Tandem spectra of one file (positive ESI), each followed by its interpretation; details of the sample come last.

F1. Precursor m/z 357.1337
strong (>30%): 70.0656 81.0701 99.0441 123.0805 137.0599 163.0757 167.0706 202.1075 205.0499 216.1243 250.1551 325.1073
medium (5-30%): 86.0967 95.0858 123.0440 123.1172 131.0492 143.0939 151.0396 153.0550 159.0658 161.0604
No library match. Formula: undetermined. Losses from the precursor: CH4O to 325.1073. Fragments with one fitting formula: 153.0550 C8H9O3+, 123.1172 C9H15+, 123.0805 C8H11O+, 123.0440 C7H7O2+, 99.0441 C5H7O2+, 95.0858 C7H11+, 86.0967 C5H12N+, 81.0701 C6H9+, 70.0656 C4H8N+. It comes off at 3.3 min.

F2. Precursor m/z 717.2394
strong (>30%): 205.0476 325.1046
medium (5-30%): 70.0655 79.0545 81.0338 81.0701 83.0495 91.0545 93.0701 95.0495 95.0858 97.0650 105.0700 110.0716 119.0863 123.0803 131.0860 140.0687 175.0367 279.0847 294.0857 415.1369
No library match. Formula: undetermined. Fragments with one fitting formula: 131.0860 C10H11+, 123.0803 C8H11O+, 119.0863 C9H11+, 110.0716 C5H8N3+, 105.0700 C8H9+, 97.0650 C6H9O+, 95.0858 C7H11+, 95.0495 C6H7O+, 93.0701 C7H9+, 91.0545 C7H7+, 83.0495 C5H7O+, 81.0701 C6H9+, 81.0338 C5H5O+, 79.0545 C6H7+, 70.0655 C4H8N+. It comes off at 3.0 min.

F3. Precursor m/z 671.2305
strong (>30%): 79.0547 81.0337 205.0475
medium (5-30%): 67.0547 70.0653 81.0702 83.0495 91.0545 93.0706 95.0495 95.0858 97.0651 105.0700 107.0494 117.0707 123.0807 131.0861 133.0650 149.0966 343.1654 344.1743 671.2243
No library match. Tentative formulas, best first: C32H40NaO14+ 0.26. Fragments with one fitting formula: 149.0966 C10H13O+, 131.0861 C10H11+, 123.0807 C8H11O+, 117.0707 C9H9+, 107.0494 C7H7O+, 105.0700 C8H9+, 97.0651 C6H9O+, 95.0858 C7H11+, 95.0495 C6H7O+, 93.0706 C7H9+, 91.0545 C7H7+, 83.0495 C5H7O+, 81.0702 C6H9+, 81.0337 C5H5O+, 79.0547 C6H7+, 70.0653 C4H8N+, 67.0547 C5H7+. It comes off at 3.3 min.

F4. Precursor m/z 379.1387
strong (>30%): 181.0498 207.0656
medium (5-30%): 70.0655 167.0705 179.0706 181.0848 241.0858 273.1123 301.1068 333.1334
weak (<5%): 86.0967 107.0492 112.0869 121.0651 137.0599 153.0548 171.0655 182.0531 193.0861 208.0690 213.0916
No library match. Formula: undetermined. Losses from the precursor: CH2O2 to 333.1334. Fragments with one fitting formula: 70.0655 C4H8N+. It comes off at 3.0 min.

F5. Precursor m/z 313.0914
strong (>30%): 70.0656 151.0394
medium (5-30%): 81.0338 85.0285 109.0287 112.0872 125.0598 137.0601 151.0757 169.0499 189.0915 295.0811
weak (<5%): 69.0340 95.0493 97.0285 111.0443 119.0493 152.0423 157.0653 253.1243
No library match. Formula: undetermined. Losses from the precursor: H2O to 295.0811, C6H10O5 to 151.0394, C6H8O6 to 137.0601. Fragments with one fitting formula: 169.0499 C8H9O4+, 125.0598 C7H9O2+, 112.0872 C5H10N3+, 109.0287 C6H5O2+, 85.0285 C4H5O2+, 81.0338 C5H5O+, 70.0656 C4H8N+. It comes off at 3.0 min.

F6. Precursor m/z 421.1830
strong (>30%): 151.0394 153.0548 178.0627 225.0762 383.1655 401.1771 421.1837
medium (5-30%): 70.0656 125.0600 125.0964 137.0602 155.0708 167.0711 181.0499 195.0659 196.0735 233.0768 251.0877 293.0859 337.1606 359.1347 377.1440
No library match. Formula: undetermined. Losses from the precursor: HF to 401.1771. Fragments with one fitting formula: 167.0711 C9H11O3+, 155.0708 C8H11O3+, 153.0548 C8H9O3+, 137.0602 C8H9O2+, 125.0964 C8H13O+, 125.0600 C7H9O2+, 70.0656 C4H8N+. It comes off at 3.2 min.

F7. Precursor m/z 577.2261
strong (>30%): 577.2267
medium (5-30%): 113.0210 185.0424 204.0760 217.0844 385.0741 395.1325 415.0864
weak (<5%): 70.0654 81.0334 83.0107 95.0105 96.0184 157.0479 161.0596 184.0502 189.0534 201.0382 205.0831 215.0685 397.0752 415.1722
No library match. Formula: undetermined. Fragments with one fitting formula: 81.0334 C5H5O+, 70.0654 C4H8N+. It comes off at 3.2 min.

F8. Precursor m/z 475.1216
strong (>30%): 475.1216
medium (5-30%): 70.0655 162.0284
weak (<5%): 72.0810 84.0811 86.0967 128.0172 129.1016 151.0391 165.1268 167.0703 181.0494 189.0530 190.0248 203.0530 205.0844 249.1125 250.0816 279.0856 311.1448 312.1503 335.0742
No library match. Formula: undetermined. Fragments with one fitting formula: 86.0967 C5H12N+, 84.0811 C5H10N+, 72.0810 C4H10N+, 70.0655 C4H8N+. It comes off at 3.0 min.

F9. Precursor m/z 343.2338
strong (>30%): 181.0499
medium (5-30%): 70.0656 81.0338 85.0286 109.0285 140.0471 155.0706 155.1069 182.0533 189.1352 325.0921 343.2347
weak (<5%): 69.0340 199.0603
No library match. Formula: undetermined. Fragments with one fitting formula: 109.0285 C6H5O2+, 85.0286 C4H5O2+, 81.0338 C5H5O+, 70.0656 C4H8N+. It comes off at 3.1 min.

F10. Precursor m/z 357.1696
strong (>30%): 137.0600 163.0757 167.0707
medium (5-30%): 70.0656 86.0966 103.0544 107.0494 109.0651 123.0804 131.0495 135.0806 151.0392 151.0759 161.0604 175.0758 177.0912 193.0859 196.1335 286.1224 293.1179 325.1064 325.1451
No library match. Formula: undetermined. Fragments with one fitting formula: 151.0759 C9H11O2+, 135.0806 C9H11O+, 123.0804 C8H11O+, 109.0651 C7H9O+, 107.0494 C7H7O+, 103.0544 C8H7+, 86.0966 C5H12N+, 70.0656 C4H8N+. It comes off at 3.1 min.

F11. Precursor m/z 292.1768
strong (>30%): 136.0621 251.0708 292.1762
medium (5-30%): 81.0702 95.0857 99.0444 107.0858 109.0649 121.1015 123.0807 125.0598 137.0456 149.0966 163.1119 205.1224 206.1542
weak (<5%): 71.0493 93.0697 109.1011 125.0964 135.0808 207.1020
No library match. Formula: undetermined. Fragments with one fitting formula: 136.0621 C5H6N5+, 125.0964 C8H13O+, 121.1015 C9H13+, 109.1011 C8H13+, 107.0858 C8H11+, 99.0444 C5H7O2+, 95.0857 C7H11+, 93.0697 C7H9+, 81.0702 C6H9+, 71.0493 C4H7O+. It comes off at 3.3 min.

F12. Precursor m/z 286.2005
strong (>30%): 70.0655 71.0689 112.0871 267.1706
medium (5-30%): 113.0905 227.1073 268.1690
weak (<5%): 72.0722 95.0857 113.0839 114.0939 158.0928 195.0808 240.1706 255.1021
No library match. Formula: undetermined. Fragments with one fitting formula: 112.0871 C5H10N3+, 70.0655 C4H8N+. It comes off at 2.9 min.

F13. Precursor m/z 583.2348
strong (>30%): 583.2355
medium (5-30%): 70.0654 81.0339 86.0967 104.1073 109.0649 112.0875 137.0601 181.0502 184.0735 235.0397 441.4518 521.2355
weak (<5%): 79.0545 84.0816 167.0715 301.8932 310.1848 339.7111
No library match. Formula: undetermined. Fragments with one fitting formula: 137.0601 C8H9O2+, 109.0649 C7H9O+, 104.1073 C5H14NO+, 86.0967 C5H12N+, 81.0339 C5H5O+, 79.0545 C6H7+, 70.0654 C4H8N+. It comes off at 3.1 min.

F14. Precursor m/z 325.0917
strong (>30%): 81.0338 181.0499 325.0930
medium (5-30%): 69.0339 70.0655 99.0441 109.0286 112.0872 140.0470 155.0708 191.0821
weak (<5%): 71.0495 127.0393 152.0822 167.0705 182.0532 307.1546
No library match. Formula: undetermined. Fragments with one fitting formula: 155.0708 C8H11O3+, 112.0872 C5H10N3+, 109.0286 C6H5O2+, 99.0441 C5H7O2+, 81.0338 C5H5O+, 70.0655 C4H8N+, 69.0339 C4H5O+. It comes off at 3.0 min.

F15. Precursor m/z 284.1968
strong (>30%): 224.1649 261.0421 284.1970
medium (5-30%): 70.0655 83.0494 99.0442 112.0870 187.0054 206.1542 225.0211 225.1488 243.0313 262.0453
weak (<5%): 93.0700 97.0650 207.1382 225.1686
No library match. Formula: undetermined. Fragments with one fitting formula: 112.0870 C5H10N3+, 99.0442 C5H7O2+, 83.0494 C5H7O+, 70.0655 C4H8N+. It comes off at 3.2 min.

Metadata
Sample origin: Homo sapiens
Acquired on: Q Exactive
Material: feces
Method: C18 RP-UHPLC Q Exactive positive
Swab type: S3
Extract: 50% methanol
Project: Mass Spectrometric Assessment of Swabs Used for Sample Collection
